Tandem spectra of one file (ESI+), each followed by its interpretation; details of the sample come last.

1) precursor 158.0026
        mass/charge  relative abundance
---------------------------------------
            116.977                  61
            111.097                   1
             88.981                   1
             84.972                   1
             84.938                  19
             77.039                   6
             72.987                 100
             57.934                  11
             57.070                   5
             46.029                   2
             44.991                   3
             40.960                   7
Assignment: Likely inorganic or metal-containing ion.

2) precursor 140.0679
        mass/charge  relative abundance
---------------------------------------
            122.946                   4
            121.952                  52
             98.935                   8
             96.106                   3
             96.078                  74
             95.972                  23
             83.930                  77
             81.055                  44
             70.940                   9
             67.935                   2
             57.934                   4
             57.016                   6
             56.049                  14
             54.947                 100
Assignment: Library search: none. No formula scored well. Mass differences fit CO2 to 96.078. Low-mass fragments fit 56.049 C3H6N+.

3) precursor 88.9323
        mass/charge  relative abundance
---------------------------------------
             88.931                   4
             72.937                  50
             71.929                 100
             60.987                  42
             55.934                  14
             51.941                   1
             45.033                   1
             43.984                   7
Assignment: Likely inorganic or metal-containing ion.

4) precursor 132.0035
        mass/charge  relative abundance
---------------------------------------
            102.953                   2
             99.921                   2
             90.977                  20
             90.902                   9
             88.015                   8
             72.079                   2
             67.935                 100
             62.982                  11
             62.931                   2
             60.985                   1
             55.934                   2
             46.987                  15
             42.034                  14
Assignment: Likely inorganic or metal-containing ion.

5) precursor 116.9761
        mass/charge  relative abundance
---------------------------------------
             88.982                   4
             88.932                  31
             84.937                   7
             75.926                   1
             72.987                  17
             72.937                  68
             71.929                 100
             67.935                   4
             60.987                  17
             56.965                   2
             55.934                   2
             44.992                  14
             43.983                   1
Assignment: Likely inorganic or metal-containing ion.

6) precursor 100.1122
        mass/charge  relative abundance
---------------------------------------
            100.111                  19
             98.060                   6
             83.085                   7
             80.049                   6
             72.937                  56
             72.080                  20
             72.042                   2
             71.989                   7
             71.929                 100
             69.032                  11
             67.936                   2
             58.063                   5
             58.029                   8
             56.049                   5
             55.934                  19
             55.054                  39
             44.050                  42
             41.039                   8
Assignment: Ion C6H14N+, likely [M+H]+ of C6H13N; structure open. Some main peaks are unassigned, so the spectrum may be mixed.

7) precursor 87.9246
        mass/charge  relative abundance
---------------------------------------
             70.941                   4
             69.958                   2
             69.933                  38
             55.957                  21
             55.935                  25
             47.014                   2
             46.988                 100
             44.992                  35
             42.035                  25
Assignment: Likely inorganic or metal-containing ion.

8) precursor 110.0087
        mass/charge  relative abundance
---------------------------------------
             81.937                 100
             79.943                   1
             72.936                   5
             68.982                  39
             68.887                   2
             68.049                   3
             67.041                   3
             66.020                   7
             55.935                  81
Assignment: Likely inorganic or metal-containing ion.

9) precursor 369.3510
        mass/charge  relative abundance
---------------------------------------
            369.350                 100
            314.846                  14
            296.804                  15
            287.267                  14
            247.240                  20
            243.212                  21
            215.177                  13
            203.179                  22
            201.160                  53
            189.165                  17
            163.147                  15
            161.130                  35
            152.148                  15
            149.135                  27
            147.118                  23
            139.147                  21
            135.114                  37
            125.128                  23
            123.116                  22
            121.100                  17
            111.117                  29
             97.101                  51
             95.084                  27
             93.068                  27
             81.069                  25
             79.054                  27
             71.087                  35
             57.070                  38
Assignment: The ion is C27H45+.

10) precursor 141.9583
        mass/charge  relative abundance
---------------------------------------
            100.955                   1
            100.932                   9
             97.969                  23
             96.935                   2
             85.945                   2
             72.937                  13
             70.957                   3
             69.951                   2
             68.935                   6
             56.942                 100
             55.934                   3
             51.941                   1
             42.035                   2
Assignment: Likely inorganic or metal-containing ion.

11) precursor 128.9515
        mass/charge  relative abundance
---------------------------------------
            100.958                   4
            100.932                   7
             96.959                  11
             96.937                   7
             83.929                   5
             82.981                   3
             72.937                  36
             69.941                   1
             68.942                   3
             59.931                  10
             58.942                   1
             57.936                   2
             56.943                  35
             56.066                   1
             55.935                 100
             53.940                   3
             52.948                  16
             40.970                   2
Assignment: Likely inorganic or metal-containing ion.

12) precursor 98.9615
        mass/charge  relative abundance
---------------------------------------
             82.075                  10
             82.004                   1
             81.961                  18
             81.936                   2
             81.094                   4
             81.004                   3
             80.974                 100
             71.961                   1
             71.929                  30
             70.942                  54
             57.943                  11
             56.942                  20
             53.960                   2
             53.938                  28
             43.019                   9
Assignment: Likely inorganic or metal-containing ion.

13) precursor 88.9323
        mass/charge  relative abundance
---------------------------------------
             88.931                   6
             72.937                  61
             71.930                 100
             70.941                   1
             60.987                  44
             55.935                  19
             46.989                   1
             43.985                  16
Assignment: Likely inorganic or metal-containing ion.

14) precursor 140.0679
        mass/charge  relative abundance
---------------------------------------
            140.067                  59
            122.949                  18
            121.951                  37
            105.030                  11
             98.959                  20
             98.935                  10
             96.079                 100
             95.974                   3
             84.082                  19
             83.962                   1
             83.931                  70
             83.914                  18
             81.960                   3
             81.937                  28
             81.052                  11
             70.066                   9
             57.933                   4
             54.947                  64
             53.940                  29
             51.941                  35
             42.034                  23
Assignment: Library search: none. No formula scored well. Mass differences fit H2O + NH3 to 105.030, CO2 to 96.079. Low-mass fragments fit 84.082 C5H10N+, 70.066 C4H8N+, 42.034 C2H4N+. Possible markers: 84.082 (lysine or pipecolate immonium).

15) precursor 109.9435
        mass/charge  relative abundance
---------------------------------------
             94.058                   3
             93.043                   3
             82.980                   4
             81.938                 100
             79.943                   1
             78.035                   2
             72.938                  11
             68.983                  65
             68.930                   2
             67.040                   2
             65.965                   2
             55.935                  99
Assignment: Likely inorganic or metal-containing ion.

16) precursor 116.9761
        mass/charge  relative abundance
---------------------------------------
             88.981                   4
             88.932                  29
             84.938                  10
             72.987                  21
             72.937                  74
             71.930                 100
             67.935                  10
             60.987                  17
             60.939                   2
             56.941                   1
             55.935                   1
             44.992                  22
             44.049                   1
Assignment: Likely inorganic or metal-containing ion.

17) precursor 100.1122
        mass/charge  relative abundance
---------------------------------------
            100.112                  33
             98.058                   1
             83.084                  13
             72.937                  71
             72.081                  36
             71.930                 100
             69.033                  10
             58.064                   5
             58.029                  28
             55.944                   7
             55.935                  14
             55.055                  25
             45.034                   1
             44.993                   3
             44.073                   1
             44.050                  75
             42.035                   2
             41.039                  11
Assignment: Ion C6H14N+, likely [M+H]+ of C6H13N; structure open.

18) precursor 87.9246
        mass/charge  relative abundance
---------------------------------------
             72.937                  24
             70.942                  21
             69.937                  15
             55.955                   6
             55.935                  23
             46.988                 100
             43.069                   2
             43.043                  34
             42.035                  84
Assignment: Likely inorganic or metal-containing ion.

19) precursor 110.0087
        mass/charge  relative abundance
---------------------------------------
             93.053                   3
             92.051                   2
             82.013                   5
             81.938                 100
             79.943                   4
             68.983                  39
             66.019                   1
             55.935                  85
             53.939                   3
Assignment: Likely inorganic or metal-containing ion.

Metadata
Organism: Homo sapiens
Mass spectrometer: 6545 Q-TOF LC/MS
Data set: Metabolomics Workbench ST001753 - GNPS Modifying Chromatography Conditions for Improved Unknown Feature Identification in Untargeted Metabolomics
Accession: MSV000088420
